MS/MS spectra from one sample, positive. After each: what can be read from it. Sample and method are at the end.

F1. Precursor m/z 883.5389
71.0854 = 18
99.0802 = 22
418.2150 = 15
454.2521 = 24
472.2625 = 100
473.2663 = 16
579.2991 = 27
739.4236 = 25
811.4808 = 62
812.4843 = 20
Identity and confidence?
Low-mass fragments fit 99.0802 C6H11O+, 71.0854 C5H11+. Observed at 8.2 min.

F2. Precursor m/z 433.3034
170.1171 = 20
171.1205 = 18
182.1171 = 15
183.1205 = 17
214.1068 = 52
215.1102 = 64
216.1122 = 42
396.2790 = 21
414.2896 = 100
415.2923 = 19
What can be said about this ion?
Low-mass fragments fit 170.1171 C9H16NO2+. Observed at 8.2 min.

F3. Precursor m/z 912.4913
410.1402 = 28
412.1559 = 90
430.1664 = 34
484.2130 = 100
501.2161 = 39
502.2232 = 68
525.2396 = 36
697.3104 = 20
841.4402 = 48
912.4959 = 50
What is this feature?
Not annotated. Observed at 8.2 min.

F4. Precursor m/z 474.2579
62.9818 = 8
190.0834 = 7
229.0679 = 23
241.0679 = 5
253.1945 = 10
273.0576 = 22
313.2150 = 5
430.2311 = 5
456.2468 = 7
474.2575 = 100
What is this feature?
Ion formula probably C21H42NNaO7P+. The call may need more than this one scan. Observed at 8.2 min.

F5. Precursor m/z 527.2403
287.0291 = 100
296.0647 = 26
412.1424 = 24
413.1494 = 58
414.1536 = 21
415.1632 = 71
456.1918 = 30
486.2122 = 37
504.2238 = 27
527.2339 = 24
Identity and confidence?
Not annotated. Observed at 8.2 min.

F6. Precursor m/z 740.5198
67.0542 = 8 C5H7+
69.0698 = 5 C5H9+
81.0697 = 11 C6H9+
95.0853 = 10 C7H11+
109.1009 = 4 C8H13+
306.2781 = 100 C20H36NO+
307.2816 = 11
337.2725 = 23 C21H37O3+
599.5015 = 16 C39H67O4+
600.5050 = 3
Identity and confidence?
C41H75NO8P+; most likely C41H74NO8P as [M+H]+. No structure assigned. Likely class: Glycerophospholipids. Estimated probability 0.99. Observed at 8.2 min.
Candidates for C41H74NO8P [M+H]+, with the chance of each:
  LNAPE 18:2/N-18:2, CCCCCC=CCC=CCCCCCCCC(=O)NCCOP(=O)(O)OCC(O)COC(=O)CCCCCCCC=CCC=CCCCCC, p=0.30
  none of these, p=0.70

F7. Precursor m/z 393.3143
57.0700 = 15 C4H9+
69.0698 = 68 C5H9+
83.0853 = 21 C6H11+
182.1170 = 62
213.1631 = 20 C16H21+
225.1630 = 14 C17H21+
267.1736 = 12 C19H23O+
268.1813 = 55 C19H24O+•
269.1878 = 18
393.3138 = 100 precursor
What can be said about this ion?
The ion is C28H41O+. A better scan would help confirm this. Estimated probability 0.94. Observed at 8.3 min.

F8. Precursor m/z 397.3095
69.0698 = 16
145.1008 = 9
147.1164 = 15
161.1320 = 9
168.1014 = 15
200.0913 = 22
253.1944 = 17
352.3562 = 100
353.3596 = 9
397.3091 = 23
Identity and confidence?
The ion is C27H41O2+. Observed at 8.3 min.

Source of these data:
Source: Alternaria
MS platform: Q Exactive
Study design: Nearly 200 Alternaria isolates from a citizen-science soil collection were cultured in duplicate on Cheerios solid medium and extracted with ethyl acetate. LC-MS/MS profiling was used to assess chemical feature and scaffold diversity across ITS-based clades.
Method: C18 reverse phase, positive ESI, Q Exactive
Material: fungal culture extract
Extract: ethyl acetate
Time: 3 weeks
Data set: Chemical and Genetic Fungal Diversity
Tags: LCMS, ALTERNARIA
Accession: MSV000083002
